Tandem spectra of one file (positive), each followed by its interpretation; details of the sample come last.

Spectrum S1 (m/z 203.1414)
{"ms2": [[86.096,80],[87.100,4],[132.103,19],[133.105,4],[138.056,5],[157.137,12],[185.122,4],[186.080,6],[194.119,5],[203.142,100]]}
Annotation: Best ion formula, uncertain: C9H19N2O3+. Class: Carboxylic acids and derivatives. Confidence 0.68. RT 60 s.
Ranked candidates for C9H18N2O3 [M+H]+: Ala-Leu, CC(C)CC(NC(=O)C(C)N)C(=O)O (22%); Ala-Ile, CCC(C)C(NC(=O)C(C)N)C(=O)O (7%); H-Beta-Ala-Leu-OH, CC(C)CC(NC(=O)CCN)C(=O)O (4%); none of these (67%)

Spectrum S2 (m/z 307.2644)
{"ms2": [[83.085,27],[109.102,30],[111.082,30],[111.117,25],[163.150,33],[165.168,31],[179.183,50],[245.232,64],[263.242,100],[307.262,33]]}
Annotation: The ion is C20H35O2+. Much of the strong signal is not assigned to this ion. RT 64 s.

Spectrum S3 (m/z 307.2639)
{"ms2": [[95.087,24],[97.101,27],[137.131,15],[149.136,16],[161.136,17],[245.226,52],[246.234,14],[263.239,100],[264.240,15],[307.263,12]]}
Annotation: Tentatively the lipid FA 20:3 (C20H34O2, [M+H]+). Confidence 0.50. RT 49 s.

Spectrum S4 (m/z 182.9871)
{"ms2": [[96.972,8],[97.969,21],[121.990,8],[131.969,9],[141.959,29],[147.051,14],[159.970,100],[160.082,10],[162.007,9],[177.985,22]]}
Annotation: Reads as inorganic or metal-containing ion. Confidence 0.80. RT 49 s.

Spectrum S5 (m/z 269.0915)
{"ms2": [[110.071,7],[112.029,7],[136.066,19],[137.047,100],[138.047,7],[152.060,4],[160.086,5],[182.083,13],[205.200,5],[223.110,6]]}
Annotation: [M+H]+ of C10H12N4O5, probably Inosine, O=c1nc[nH]c2c1ncn2C1OC(CO)C(O)C1O. This scan alone may not settle the call. Confidence 0.70. RT 64 s.
Ranked candidates for C10H12N4O5 [M+H]+: Inosine, O=c1nc[nH]c2c1ncn2C1OC(CO)C(O)C1O (70%); none of these (30%)

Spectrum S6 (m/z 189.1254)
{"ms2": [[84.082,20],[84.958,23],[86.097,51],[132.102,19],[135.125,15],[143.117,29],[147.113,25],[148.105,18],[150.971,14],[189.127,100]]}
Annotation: C8H17N2O3+; most likely C8H16N2O3 as [M+H]+. No structure assigned. RT 58 s.

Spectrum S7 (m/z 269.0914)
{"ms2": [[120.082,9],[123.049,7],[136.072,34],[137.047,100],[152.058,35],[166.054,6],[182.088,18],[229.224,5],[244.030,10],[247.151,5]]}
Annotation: Tentatively Inosine, O=c1nc[nH]c2c1ncn2C1OC(CO)C(O)C1O (C10H12N4O5, [M+H]+). This scan alone may not settle the call. Confidence 0.65. RT 63 s.
Ranked candidates for C10H12N4O5 [M+H]+: Inosine, O=c1nc[nH]c2c1ncn2C1OC(CO)C(O)C1O (65%); Allopurinol riboside, OCC1OC(n2ncc3c(O)ncnc32)C(O)C1O (3%); none of these (32%)

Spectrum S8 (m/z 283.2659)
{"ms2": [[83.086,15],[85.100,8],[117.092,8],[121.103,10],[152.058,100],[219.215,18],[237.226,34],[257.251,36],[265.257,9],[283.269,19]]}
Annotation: The ion is C18H35O2+. This scan alone may not settle the call. Much of the strong signal is not assigned to this ion. RT 60 s.

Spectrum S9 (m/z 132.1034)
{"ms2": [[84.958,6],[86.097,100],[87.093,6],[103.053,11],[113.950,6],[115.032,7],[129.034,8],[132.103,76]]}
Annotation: [M+H]+ of C6H13NO2; a weak lead is Leucine, CC(C)CC(N)C(=O)O or something close to it. Class: Carboxylic acids and derivatives. Confidence 0.59. RT 54 s.
Ranked candidates for C6H13NO2 [M+H]+: Leucine, CC(C)CC(N)C(=O)O (29%); Isoleucine, CCC(C)C(N)C(=O)O (5%); none of these (66%)

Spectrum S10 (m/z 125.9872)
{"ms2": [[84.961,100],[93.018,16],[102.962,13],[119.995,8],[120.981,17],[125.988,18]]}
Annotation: Reads as inorganic or metal-containing ion. Confidence 0.80. RT 66 s.

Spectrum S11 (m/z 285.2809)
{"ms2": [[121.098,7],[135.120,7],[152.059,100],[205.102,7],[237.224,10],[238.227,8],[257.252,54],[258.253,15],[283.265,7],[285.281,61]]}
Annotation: The ion is C18H37O2+. This scan alone may not settle the call. Much of the strong signal is not assigned to this ion. RT 61 s.

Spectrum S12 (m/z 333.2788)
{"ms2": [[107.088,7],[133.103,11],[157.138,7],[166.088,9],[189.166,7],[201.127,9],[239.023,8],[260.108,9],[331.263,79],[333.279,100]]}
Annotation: The ion is C20H38NaO2+. This ion alone may not settle the call. RT 60 s.

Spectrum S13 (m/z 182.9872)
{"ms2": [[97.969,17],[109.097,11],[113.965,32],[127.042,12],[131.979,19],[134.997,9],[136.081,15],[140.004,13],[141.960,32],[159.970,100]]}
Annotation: Reads as inorganic or metal-containing ion. Confidence 0.80. RT 55 s.

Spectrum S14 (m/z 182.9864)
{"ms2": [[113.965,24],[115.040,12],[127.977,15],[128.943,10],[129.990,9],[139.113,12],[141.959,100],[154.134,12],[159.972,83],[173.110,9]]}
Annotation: Reads as inorganic or metal-containing ion. This scan alone may not settle the call. Confidence 0.77. RT 54 s.

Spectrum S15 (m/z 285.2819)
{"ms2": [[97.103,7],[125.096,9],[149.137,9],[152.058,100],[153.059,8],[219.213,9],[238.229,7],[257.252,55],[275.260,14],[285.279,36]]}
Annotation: The ion is C18H37O2+. This scan alone may not settle the call. Much of the strong signal is not assigned to this ion. RT 62 s.

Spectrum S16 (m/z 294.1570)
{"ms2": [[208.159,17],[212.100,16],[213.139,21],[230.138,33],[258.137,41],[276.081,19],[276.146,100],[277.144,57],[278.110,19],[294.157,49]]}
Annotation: Best ion formula, uncertain: C12H24NO7+. This scan alone may not settle the call. Much of the strong signal is not assigned to this ion. RT 48 s.

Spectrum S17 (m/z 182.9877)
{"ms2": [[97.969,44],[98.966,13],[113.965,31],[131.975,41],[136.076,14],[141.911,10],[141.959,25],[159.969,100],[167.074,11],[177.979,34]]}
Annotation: Reads as inorganic or metal-containing ion. Confidence 0.80. RT 62 s.

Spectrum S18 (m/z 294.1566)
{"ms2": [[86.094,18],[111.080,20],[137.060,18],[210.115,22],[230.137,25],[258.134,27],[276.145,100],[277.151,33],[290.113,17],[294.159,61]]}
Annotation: C12H24NO7+; most likely C12H23NO7 as [M+H]+. No structure assigned. This scan alone may not settle the call. Confidence 0.71. RT 51 s.

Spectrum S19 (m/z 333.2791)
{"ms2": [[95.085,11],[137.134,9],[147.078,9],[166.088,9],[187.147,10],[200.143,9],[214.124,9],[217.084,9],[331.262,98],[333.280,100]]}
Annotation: The ion is C20H38NaO2+. This ion alone may not settle the call. RT 59 s.

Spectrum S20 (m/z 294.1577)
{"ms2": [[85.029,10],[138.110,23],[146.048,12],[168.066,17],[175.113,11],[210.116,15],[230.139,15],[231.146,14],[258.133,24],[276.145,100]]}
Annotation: C12H24NO7+; most likely C12H23NO7 as [M+H]+. No structure assigned. This scan alone may not settle the call. Confidence 0.73. RT 49 s.

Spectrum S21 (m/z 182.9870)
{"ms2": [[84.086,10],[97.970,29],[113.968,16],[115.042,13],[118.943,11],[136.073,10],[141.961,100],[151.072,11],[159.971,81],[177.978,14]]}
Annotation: Reads as inorganic or metal-containing ion. Confidence 0.80. RT 53 s.

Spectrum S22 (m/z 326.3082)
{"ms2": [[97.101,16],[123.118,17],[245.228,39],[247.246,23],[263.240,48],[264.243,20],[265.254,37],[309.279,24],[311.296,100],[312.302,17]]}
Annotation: The ion is C20H40NO2+. Confidence 0.95. RT 56 s.

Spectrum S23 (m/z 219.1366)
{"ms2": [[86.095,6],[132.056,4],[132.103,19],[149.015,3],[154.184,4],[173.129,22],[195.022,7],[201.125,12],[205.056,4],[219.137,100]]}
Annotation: C9H19N2O4+; most likely C9H18N2O4 as [M+H]+. No structure assigned. Class: Carboxylic acids and derivatives. This scan alone may not settle the call. Confidence 0.83. RT 67 s.
Ranked candidates for C9H18N2O4 [M+H]+: Serylleucine, CC(C)CC(NC(=O)C(N)CO)C(=O)O (28%); Ser-Ile, CCC(C)C(NC(=O)C(N)CO)C(=O)O (7%); none of these (65%)

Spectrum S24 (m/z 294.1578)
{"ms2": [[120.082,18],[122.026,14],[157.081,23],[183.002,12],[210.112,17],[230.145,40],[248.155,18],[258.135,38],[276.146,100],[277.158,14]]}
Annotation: C12H24NO7+; most likely C12H23NO7 as [M+H]+. No structure assigned. This scan alone may not settle the call. Confidence 0.70. RT 48 s.

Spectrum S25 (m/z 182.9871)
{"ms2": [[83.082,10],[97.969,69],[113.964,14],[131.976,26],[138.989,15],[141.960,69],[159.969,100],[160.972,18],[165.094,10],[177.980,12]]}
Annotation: Reads as inorganic or metal-containing ion. Confidence 0.80. RT 50 s.

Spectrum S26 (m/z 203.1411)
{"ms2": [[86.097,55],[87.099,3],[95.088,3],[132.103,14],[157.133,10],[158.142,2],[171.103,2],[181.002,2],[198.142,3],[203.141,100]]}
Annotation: Best ion formula, uncertain: C9H19N2O3+. Class: Carboxylic acids and derivatives. Confidence 0.61. RT 63 s.
Ranked candidates for C9H18N2O3 [M+H]+: Ala-Ile, CCC(C)C(NC(=O)C(C)N)C(=O)O (14%); H-Beta-Ala-Leu-OH, CC(C)CC(NC(=O)CCN)C(=O)O (10%); Ala-Leu, CC(C)CC(NC(=O)C(C)N)C(=O)O (10%); none of these (66%)

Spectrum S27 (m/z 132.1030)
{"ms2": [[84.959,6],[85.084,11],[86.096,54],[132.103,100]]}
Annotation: C6H14NO2+; most likely C6H13NO2 as [M+H]+. No structure assigned. Confidence 0.82. RT 51 s.
Ranked candidates for C6H13NO2 [M+H]+: Isoleucine, CCC(C)C(N)C(=O)O (30%); Leucine, CC(C)CC(N)C(=O)O (4%); none of these (66%)

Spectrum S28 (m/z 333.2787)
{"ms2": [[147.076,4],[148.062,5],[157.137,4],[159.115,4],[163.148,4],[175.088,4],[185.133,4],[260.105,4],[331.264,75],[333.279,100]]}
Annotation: The ion is C20H38NaO2+. This ion alone may not settle the call. RT 53 s.

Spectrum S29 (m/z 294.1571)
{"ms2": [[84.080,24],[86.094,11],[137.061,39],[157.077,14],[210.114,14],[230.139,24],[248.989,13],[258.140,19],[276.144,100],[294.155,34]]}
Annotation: C12H24NO7+; most likely C12H23NO7 as [M+H]+. No structure assigned. This scan alone may not settle the call. Confidence 0.73. RT 53 s.

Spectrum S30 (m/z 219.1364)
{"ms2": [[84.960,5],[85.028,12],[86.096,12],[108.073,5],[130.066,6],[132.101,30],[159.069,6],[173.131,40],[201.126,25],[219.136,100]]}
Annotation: Best ion formula, uncertain: C9H19N2O4+. This scan alone may not settle the call. Confidence 0.76. RT 59 s.
Ranked candidates for C9H18N2O4 [M+H]+: Serylleucine, CC(C)CC(NC(=O)C(N)CO)C(=O)O (23%); CC(C)CC(NC(=O)C(O)CN)C(=O)O (5%); none of these (72%)

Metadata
Species: Mus musculus
MS platform: maXis
Preparation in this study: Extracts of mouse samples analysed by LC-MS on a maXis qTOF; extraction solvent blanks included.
Model: MUP-uPA
Genotype: Cd8a knockout
Title: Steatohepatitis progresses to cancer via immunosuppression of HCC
